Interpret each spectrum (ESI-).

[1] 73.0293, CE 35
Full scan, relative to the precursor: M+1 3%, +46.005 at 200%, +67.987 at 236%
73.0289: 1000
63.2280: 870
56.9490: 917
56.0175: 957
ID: Ion formula probably C3H5O2-. Possibly formed in the source. Much of the strong signal is not assigned to this ion. Retention time: 325 s.

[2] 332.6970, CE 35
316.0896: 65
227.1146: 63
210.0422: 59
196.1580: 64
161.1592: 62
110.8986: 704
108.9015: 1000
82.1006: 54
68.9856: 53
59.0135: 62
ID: Likely inorganic or metal-containing ion. A better scan would help confirm this. (p = 0.78). Retention time: 326 s.

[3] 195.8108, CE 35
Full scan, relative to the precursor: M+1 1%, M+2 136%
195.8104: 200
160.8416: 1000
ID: Likely inorganic or metal-containing ion. A better scan would help confirm this. (p = 0.78). Retention time: 326 s.

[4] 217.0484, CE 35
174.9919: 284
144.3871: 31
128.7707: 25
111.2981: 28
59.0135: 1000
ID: Likely Mannitol, OCC(O)C(O)C(O)C(O)CO or a close isomer (C6H14O6, [M+Cl]-). (p = 0.78) The spectrum may be mixed. Retention time: 327 s.
Structure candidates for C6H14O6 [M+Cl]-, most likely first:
- Mannitol, OCC(O)C(O)C(O)C(O)CO, p=0.22
- none of these, p=0.78
Annotated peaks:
- 59.0135 = C2H3O2-

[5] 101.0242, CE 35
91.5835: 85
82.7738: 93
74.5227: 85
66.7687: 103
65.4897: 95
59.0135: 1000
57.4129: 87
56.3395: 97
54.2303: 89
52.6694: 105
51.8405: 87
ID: C4H5O3-; most likely C4H6O3 as [M-H]-. No structure assigned. A better scan would help confirm this. (p = 0.80). Retention time: 327 s.
Structure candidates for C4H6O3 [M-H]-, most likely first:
- Acetic anhydride, CC(=O)OC(C)=O, p=0.22
- none of these, p=0.78
Annotated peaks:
- 59.0135 = C2H3O2-

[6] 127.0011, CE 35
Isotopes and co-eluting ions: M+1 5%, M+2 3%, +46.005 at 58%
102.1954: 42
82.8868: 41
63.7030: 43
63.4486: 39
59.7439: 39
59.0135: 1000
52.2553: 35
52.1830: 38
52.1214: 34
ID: Ion formula probably C3H4NaO4-. Another ion of the same compound would help confirm this. (p = 0.61). Retention time: 327 s.
Annotated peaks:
- 59.0135 = C2H3O2-

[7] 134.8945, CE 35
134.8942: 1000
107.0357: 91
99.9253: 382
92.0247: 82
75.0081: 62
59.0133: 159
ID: Unassigned. Retention time: 327 s.

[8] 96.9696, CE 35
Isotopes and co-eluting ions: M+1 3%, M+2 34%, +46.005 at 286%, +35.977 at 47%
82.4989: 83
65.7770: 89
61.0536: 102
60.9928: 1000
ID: Ion formula probably CH2ClO3-. A better scan would help confirm this. (p = 0.88). Retention time: 329 s.
Structure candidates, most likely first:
- Carbonic acid, O=C(O)O as [M+Cl]-, p=0.20
- chloromethanetriol, OC(O)(O)Cl as [M-H]-, p=0.09
- none of these, p=0.71
Annotated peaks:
- 60.9928 = CHO3-

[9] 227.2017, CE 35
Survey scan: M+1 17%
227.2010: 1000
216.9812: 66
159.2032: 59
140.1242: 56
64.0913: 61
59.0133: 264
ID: C14H27O2-; most likely C14H28O2 as [M-H]-. No structure assigned. (p = 0.75). Retention time: 330 s.
Structure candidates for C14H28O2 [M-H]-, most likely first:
- Dodecyl acetate, CCCCCCCCCCCCOC(C)=O, p=0.25
- none of these, p=0.75
Annotated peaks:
- 59.0133 = C2H3O2-
- 227.2010 = C14H27O2- (precursor)

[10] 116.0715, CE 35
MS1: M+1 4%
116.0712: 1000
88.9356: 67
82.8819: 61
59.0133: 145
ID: Ion formula probably C5H10NO2-. (p = 0.64). Retention time: 330 s.
Annotated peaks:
- 59.0133 = C2H3O2-
- 116.0712 = C5H10NO2- (precursor)

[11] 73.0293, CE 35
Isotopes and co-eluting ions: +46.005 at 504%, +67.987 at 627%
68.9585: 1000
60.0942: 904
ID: The ion is C3H5O2-. Possibly formed in the source. Much of the strong signal is not assigned to this ion. Retention time: 331 s.

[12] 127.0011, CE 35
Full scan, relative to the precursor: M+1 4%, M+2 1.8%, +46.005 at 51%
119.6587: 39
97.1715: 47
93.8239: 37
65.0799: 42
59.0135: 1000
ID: Ion formula probably C3H4NaO4-. Another ion of the same compound would help confirm this. (p = 0.76). Retention time: 332 s.
Annotated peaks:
- 59.0135 = C2H3O2-

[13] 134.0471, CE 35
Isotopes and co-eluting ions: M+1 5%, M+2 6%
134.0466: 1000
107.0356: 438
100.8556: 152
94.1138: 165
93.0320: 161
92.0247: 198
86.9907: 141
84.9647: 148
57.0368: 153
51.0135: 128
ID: [M-H]- of C5H5N5; best candidate, uncertain: Adenine, Nc1nc[nH]c2ncnc1-2. Retention time: 332 s.

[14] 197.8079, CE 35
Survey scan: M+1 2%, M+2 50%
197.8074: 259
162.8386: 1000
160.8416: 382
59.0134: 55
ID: Likely inorganic or metal-containing ion. (p = 0.80). Retention time: 334 s.

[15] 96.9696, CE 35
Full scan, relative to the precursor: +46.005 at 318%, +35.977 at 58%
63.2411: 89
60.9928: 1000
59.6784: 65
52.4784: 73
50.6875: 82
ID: CH2ClO3-; most likely CH3ClO3 as [M-H]-. No structure assigned. A better scan would help confirm this. (p = 0.78). Retention time: 334 s.
Structure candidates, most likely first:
- chloromethanetriol, OC(O)(O)Cl as [M-H]-, p=0.25
- Carbonic acid, O=C(O)O as [M+Cl]-, p=0.12
- none of these, p=0.63
Annotated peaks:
- 60.9928 = CHO3-

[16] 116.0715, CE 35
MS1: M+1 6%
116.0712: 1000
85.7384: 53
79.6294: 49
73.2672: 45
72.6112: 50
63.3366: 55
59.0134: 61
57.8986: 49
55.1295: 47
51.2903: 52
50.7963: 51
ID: The ion is C5H10NO2-. A better scan would help confirm this. Retention time: 335 s.

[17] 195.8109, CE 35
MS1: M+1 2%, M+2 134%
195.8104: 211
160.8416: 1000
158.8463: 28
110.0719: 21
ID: Likely inorganic or metal-containing ion. (p = 0.65). Retention time: 335 s.

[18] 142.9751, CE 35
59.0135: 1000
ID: Ion formula probably C2H4ClO5-. Another ion of the same compound would help confirm this. (p = 0.81) The spectrum may be mixed. Retention time: 335 s.

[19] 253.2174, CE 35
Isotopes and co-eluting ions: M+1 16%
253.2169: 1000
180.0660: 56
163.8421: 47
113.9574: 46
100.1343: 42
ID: Ion formula probably C16H29O2-. Retention time: 336 s.

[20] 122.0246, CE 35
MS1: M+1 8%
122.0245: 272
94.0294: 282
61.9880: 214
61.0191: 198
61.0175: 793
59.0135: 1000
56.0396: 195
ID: Ion formula probably C6H4NO2-. Retention time: 336 s.

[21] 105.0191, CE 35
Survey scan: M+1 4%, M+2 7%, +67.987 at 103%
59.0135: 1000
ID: The ion is C3H5O4-. A better scan would help confirm this. (p = 0.98). Retention time: 336 s.
Annotated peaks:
- 59.0135 = C2H3O2-

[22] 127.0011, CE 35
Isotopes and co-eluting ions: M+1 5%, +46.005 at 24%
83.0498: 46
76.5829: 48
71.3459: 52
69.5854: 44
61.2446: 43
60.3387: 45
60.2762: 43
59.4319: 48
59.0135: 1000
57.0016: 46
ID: Ion formula probably C3H4NaO4-. Another ion of the same compound would help confirm this. (p = 0.70). Retention time: 337 s.
Annotated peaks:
- 59.0135 = C2H3O2-

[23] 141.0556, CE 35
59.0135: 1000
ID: C7H9O3-; most likely C7H10O3 as [M-H]-. No structure assigned. A better scan would help confirm this. (p = 0.70) The spectrum may be mixed. Retention time: 337 s.
Structure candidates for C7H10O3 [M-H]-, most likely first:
- 2-(3-oxocyclopentyl)acetic acid, O=C(O)CC1CCC(=O)C1, p=0.19
- none of these, p=0.81
Annotated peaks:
- 59.0135 = C2H3O2-

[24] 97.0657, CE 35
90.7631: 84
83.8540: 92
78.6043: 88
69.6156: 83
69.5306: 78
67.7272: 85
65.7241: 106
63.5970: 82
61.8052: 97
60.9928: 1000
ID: Ion formula probably C6H9O-. Possibly formed in the source. Much of the strong signal is not assigned to this ion. The spectrum may be mixed. Retention time: 337 s.

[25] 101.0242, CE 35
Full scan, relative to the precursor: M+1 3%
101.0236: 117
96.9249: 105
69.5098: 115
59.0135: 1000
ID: C4H5O3-; most likely C4H6O3 as [M-H]-. No structure assigned. A better scan would help confirm this. (p = 0.82). Retention time: 338 s.
Structure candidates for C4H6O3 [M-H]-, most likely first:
- 3,3-dihydroxycyclobutan-1-one, O=C1CC(O)(O)C1, p=0.08
- Acetic anhydride, CC(=O)OC(C)=O, p=0.05
- 4-methylideneoxetane-2,2-diol, C=C1CC(O)(O)O1, p=0.05
- none of these, p=0.82
Annotated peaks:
- 59.0135 = C2H3O2-
- 101.0236 = C4H5O3- (precursor)

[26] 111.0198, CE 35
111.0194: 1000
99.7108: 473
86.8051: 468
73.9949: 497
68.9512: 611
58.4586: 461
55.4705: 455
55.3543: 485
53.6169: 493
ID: Ion formula probably C4H3N2O2-. A better scan would help confirm this. Much of the strong signal is not assigned to this ion. The spectrum may be mixed. Retention time: 338 s.

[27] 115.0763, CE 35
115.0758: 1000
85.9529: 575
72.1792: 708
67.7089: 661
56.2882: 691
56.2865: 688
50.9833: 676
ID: Ion formula probably C6H11O2-. A better scan would help confirm this. Much of the strong signal is not assigned to this ion. The spectrum may be mixed. Retention time: 338 s.

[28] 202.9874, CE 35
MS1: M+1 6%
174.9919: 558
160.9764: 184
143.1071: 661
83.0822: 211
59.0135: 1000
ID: Neutral losses: CO to 174.9919, C2H2O to 160.9764. Retention time: 338 s.

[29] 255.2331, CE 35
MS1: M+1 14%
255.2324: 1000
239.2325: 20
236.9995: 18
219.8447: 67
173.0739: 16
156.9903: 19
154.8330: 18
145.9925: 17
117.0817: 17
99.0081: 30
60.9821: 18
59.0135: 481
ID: The ion is C16H31O2-. A better scan would help confirm this. (p = 0.96). Retention time: 339 s.
Structure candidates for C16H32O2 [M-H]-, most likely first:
- tetradecan-2-yl acetate, CCCCCCCCCCCCC(C)OC(C)=O, p=0.08
- tetradecan-6-yl acetate, CCCCCCCCC(CCCCC)OC(C)=O, p=0.06
- tetradecan-7-yl acetate, CCCCCCCC(CCCCCC)OC(C)=O, p=0.06
- none of these, p=0.80
Annotated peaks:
- 59.0135 = C2H3O2-
- 255.2324 = C16H31O2- (precursor)

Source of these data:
Organism: Vibrio cholerae
MS platform: Thermo Fusion Orbitrap
Study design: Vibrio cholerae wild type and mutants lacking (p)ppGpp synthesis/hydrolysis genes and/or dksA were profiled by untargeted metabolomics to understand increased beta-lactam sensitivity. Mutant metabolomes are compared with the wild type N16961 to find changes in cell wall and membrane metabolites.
Material: bacterial cells
Strain: N16961 background
Method: hilic neg
Run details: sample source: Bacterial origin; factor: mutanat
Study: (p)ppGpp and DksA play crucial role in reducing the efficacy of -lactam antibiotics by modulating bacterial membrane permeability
